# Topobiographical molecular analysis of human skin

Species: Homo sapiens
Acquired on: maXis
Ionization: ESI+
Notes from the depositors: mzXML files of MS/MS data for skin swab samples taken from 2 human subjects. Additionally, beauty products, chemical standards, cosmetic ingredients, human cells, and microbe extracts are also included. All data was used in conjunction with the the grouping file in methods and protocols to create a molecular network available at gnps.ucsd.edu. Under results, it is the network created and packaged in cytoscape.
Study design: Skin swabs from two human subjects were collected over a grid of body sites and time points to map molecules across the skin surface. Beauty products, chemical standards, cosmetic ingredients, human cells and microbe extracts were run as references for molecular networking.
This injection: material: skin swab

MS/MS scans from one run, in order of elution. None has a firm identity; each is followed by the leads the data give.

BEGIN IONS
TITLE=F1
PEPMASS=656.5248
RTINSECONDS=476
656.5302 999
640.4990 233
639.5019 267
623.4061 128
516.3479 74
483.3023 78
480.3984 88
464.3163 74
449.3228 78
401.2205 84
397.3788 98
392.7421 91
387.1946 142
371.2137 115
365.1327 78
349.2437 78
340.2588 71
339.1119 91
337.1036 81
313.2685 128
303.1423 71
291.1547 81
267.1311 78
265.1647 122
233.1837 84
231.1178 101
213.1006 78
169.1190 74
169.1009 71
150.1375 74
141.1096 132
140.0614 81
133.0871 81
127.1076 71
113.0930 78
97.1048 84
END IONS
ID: Ion formula probably C34H74NO10+. A better scan would help confirm this.

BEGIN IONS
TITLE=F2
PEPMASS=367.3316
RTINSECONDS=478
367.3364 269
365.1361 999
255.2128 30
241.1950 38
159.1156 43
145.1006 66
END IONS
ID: Ion formula probably C27H43+. A better scan would help confirm this. Some main peaks are unassigned, so the spectrum may be mixed.

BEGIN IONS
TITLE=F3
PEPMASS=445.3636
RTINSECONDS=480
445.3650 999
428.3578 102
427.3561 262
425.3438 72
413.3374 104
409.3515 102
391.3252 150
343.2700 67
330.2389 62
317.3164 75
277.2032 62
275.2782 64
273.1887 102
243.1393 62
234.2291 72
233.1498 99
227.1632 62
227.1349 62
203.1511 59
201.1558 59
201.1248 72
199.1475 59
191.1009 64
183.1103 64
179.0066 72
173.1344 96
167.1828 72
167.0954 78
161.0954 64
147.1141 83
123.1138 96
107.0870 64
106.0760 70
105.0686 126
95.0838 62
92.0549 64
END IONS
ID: Ion formula probably C29H49O3+. A better scan would help confirm this.
